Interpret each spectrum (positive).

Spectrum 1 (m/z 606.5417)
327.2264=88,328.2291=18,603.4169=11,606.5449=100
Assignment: Best ion formula, uncertain: C36H73NNaO4+. Another ion of the same compound would help confirm this. RT = 10.1 min

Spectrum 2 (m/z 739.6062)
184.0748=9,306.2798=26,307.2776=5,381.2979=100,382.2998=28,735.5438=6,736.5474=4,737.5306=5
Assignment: Best ion formula, uncertain: C42H84NaO8+. Estimated probability 0.88. RT = 10.3 min.
Assigned peaks: 381.2979: C21H42NaO4+

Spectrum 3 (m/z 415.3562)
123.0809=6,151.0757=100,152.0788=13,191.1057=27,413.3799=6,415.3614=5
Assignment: Best ion formula, uncertain: C28H47O2+. A better scan would help confirm this. Estimated probability 0.73. RT = 10.3 min.
Assigned peaks: 123.0809: C8H11O+; 151.0757: C9H11O2+; 191.1057: C12H15O2+; 415.3614: C28H47O2+ (precursor)
Candidates for C28H46O2 [M+H]+, with the chance of each: CC(C)=CCCC(C)CCCC(C)CCCC1(C)CCc2cc(O)c(C)c(C)c2O1, p=0.08; CC(=CCCC(C)CCCC1(C)CCc2cc(O)c(C)c(C)c2O1)CCCC(C)C, p=0.07; CC(=CCCC1(C)CCc2cc(O)c(C)c(C)c2O1)CCCC(C)CCCC(C)C, p=0.07; CC(=CCCC(C)CCCC1(C)CCc2c(C)c(O)cc(C)c2O1)CCCC(C)C, p=0.04; CC(=CCC1=C(C)C(=O)C(C)=CC1=O)CCCC(C)CCCC(C)CCCC(C)C, p=0.03; none of these, p=0.71

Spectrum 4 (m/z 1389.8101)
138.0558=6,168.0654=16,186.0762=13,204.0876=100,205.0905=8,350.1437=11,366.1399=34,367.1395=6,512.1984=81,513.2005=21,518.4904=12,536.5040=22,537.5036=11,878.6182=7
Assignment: Tentatively Fuc-GA1 t18:0/16:1, CCCCCCC=CCCCCCCCC(=O)NC(COC1OC(CO)C(OC2OC(CO)C(OC3OC(CO)C(O)C(OC4OC(CO)C(O)C(O)C4OC4OC(C)C(O)C(O)C4O)C3NC(C)=O)C(O)C2O)C(O)C1O)C(O)C(O)CCCCCCCCCCCCCC or a related isomer (C66H120N2O28, [M+H]+). Class: Sphingolipids. Estimated probability 0.52. RT = 10.4 min.
Assigned peaks: 138.0558: C7H8NO2+; 168.0654: C8H10NO3+; 186.0762: C8H12NO4+; 204.0876: C8H14NO5+; 350.1437: C14H24NO9+; 366.1399: C14H24NO10+; 367.1395: C18H23O8+; 878.6182: C46H88NO14+
Candidates for C66H120N2O28 [M+H]+, with the chance of each: Fuc-GA1 t18:0/16:1, CCCCCCC=CCCCCCCCC(=O)NC(COC1OC(CO)C(OC2OC(CO)C(OC3OC(CO)C(O)C(OC4OC(CO)C(O)C(O)C4OC4OC(C)C(O)C(O)C4O)C3NC(C)=O)C(O)C2O)C(O)C1O)C(O)C(O)CCCCCCCCCCCCCC, p=0.15; none of these, p=0.85

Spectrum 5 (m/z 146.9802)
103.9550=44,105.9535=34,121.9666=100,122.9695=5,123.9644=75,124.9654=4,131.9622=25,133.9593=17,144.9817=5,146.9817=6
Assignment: Likely inorganic or metal-containing ion. Estimated probability 0.80. RT = 10.5 min

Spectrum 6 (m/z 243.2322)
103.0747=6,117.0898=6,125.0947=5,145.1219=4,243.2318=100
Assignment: Likely formula C15H30O2 ([M+H]+, ion C15H31O2+). RT = 10.5 min

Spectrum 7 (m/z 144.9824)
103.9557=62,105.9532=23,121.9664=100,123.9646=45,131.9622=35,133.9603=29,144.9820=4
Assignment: Likely inorganic or metal-containing ion. Estimated probability 0.80. RT = 10.6 min

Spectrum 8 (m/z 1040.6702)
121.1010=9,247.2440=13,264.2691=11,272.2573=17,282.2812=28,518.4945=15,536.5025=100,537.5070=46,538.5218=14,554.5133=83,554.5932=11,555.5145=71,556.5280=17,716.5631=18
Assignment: Best ion formula, uncertain: C52H98NO19+. Some main peaks are unassigned, so the spectrum may be mixed. RT = 10.6 min

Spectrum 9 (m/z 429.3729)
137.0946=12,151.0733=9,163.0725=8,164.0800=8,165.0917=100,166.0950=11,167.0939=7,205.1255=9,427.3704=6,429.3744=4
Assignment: Best ion formula, uncertain: C29H49O2+. The call may need more than this one scan. Estimated probability 0.75. RT = 10.7 min.
Assigned peaks: 165.0917: C10H13O2+

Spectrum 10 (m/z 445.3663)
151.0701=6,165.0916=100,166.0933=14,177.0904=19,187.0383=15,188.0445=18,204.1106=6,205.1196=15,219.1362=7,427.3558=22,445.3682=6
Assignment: Likely formula C29H48O3 ([M+H]+, ion C29H49O3+). Class: Prenol lipids. Estimated probability 0.79. RT = 10.9 min.
Assigned peaks: 165.0916: C10H13O2+; 177.0904: C11H13O2+; 427.3558: C29H47O2+ (loss of H2O); 445.3682: C29H49O3+ (precursor)
Candidates for C29H48O3 [M+H]+, with the chance of each: Cc1c(C)c2c(c(C)c1O)CC(=O)C(C)(CCCC(C)CCCC(C)CCCC(C)C)O2, p=0.11; Cc1c(C)c2c(c(C)c1O)CCC(C)(CCCC(C)CCCC(C)CCCC1(C)CO1)O2 (in silico), p=0.05; Cc1c(C)c2c(c(C)c1O)CCC(C)(CCCC(C)CCCC(C)CCCC(C)C=O)O2 (in silico), p=0.03; none of these, p=0.81

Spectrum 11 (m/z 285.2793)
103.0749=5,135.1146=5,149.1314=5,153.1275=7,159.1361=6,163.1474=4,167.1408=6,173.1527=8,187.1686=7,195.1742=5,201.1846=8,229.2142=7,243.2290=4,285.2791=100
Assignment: Ion formula C18H37O2+; adduct and structure open. RT = 10.9 min

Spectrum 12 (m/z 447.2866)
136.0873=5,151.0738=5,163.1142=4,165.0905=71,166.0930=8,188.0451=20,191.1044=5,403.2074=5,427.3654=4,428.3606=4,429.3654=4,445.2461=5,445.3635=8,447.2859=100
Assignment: Best ion formula, uncertain: C28H40NaO3+. Estimated probability 0.71. RT = 10.9 min.
Assigned peaks: 151.0738: C7H12NaO2+; 165.0905: C10H13O2+; 188.0451: C9H9NaO3+•; 191.1044: C10H16NaO2+; 447.2859: C28H40NaO3+ (precursor)

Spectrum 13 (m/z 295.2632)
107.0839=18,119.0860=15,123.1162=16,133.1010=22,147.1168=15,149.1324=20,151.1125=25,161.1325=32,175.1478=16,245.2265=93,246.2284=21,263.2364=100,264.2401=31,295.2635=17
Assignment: Likely formula C19H34O2 ([M+H]+, ion C19H35O2+). Class: Fatty Acyls. Estimated probability 0.80. RT = 10.9 min.
Assigned peaks: 119.0860: C9H11+; 123.1162: C9H15+; 133.1010: C10H13+; 147.1168: C11H15+; 149.1324: C11H17+; 151.1125: C10H15O+; 161.1325: C12H17+; 245.2265: C18H29+ (loss of CH6O2); 263.2364: C18H31O+ (loss of CH4O); 295.2635: C19H35O2+ (precursor)

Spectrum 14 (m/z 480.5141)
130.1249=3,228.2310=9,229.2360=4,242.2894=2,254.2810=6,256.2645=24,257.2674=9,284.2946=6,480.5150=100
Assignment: Ion formula C32H66NO+; adduct and structure open. A better scan would help confirm this. RT = 11.0 min

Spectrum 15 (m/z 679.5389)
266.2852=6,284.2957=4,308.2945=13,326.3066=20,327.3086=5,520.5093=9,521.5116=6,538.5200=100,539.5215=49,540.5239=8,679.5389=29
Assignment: A weak lead: PE-Cer 34:0;O3, C36H75N2O7P, [M+H]+. Estimated probability 0.62. RT = 11.1 min.
Assigned peaks: 266.2852: C18H36N+; 284.2957: C18H38NO+; 308.2945: C20H38NO+; 326.3066: C20H40NO2+; 520.5093: C34H66NO2+; 538.5200: C34H68NO3+; 679.5389: C36H76N2O7P+ (precursor)

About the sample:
Organism or sample type: Homo sapiens
Instrument: maXis
Study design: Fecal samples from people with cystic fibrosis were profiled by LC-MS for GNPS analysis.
Run details: material: feces; clinical group: cystic fibrosis
Title: CF Fecal study
MassIVE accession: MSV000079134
